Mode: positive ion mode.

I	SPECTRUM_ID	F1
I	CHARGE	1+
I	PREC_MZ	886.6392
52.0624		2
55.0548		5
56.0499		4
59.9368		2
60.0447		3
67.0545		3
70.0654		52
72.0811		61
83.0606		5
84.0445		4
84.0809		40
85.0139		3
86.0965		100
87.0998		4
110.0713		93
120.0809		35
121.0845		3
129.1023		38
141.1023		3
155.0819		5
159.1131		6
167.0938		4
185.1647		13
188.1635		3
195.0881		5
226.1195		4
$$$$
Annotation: Low-mass fragments fit 159.1131 C7H15N2O2+, 129.1023 C6H13N2O+, 120.0809 C8H10N+, 110.0713 C5H8N3+, 86.0965 C5H12N+, 84.0809 C5H10N+, 72.0811 C4H10N+, 70.0654 C4H8N+. Commonly read as 120.0809 (phenylalanine immonium), 110.0713 (histidine immonium), 86.0965 (leucine or isoleucine immonium), though other structures fit. It comes off at 268 s.

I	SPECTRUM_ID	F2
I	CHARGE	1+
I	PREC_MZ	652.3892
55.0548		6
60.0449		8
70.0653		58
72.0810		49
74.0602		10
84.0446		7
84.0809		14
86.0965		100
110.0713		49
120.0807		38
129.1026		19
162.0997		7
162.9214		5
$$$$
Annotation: Low-mass fragments fit 129.1026 C6H13N2O+, 120.0807 C8H10N+, 110.0713 C5H8N3+, 86.0965 C5H12N+, 84.0809 C5H10N+, 84.0446 C4H6NO+, 74.0602 C3H8NO+, 72.0810 C4H10N+, 70.0653 C4H8N+, 60.0449 C2H6NO+, 55.0548 C4H7+. Commonly read as 120.0807 (phenylalanine immonium), 110.0713 (histidine immonium), 86.0965 (leucine or isoleucine immonium), though other structures fit. It comes off at 269 s.

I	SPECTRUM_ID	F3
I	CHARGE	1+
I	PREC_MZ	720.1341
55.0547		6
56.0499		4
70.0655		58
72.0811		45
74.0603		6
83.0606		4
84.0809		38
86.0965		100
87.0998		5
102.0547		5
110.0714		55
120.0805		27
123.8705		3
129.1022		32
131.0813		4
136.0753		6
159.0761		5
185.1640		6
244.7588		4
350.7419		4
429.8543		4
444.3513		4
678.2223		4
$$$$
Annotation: Low-mass fragments fit 159.0761 C6H11N2O3+, 129.1022 C6H13N2O+, 120.0805 C8H10N+, 110.0714 C5H8N3+, 86.0965 C5H12N+, 84.0809 C5H10N+, 74.0603 C3H8NO+, 72.0811 C4H10N+, 70.0655 C4H8N+, 55.0547 C4H7+. Commonly read as 120.0805 (phenylalanine immonium), 110.0714 (histidine immonium), 86.0965 (leucine or isoleucine immonium), though other structures fit. It comes off at 275 s.

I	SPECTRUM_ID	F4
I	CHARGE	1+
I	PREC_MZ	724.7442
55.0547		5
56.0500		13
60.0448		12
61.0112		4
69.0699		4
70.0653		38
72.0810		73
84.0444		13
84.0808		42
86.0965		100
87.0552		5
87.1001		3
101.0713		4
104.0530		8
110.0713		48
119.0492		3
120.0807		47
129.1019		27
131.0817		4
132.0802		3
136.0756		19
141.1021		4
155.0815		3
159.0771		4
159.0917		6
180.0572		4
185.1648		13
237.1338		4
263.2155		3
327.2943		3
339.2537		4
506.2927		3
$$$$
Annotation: Formula candidates: C49H94N3+ (score 0.08, explains 64%). Low-mass fragments fit 159.0917 C10H11N2+, 136.0756 C8H10NO+, 129.1019 C6H13N2O+, 120.0807 C8H10N+, 110.0713 C5H8N3+, 87.0552 C3H7N2O+, 86.0965 C5H12N+, 84.0808 C5H10N+, 84.0444 C4H6NO+, 72.0810 C4H10N+, 70.0653 C4H8N+, 60.0448 C2H6NO+, 56.0500 C3H6N+. Commonly read as 136.0756 (tyrosine immonium), 120.0807 (phenylalanine immonium), 110.0713 (histidine immonium), though other structures fit. It comes off at 280 s.

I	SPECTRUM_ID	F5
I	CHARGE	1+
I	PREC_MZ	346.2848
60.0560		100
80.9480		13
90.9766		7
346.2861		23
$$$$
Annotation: Formula candidates: C21H36N3O+ (score 0.46, explains 53%). It comes off at 385 s.

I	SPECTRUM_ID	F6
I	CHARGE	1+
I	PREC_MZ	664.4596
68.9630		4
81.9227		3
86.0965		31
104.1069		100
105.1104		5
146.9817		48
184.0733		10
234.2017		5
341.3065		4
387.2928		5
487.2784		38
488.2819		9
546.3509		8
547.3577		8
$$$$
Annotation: Tentative composition C34H66NO11+. This spectrum alone may not be enough to confirm it. It comes off at 418 s.

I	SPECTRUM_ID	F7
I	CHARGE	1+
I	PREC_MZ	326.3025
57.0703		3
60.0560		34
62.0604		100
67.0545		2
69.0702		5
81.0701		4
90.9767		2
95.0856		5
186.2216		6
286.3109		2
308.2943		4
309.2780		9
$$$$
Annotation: Low-mass fragments fit 69.0702 C5H9+, 62.0604 C2H8NO+. It comes off at 448 s.

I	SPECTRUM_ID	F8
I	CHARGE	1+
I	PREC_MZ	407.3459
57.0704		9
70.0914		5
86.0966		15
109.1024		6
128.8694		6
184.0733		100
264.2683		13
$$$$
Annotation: Low-mass fragments fit 86.0966 C5H12N+, 57.0704 C4H9+. It comes off at 489 s.

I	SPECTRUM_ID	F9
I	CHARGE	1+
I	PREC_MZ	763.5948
60.0813		4
86.0966		11 C5H12N+
125.0001		5 C2H6O4P+
184.0734		100 C5H15NO4P+
185.0771		25
186.0776		12
$$$$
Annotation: Tentative composition C41H84N2O8P+. It comes off at 565 s.
